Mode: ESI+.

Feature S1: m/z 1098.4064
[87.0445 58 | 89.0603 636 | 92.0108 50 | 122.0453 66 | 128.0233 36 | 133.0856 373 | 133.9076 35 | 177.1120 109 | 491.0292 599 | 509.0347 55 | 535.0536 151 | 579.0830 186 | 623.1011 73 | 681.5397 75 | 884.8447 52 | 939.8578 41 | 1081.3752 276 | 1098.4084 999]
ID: Small ions: 89.0603 C4H9O2+, 87.0445 C4H7O2+. Formula: undetermined. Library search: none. Elutes at 2039 s.

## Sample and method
MS platform: Q Exactive
Sample: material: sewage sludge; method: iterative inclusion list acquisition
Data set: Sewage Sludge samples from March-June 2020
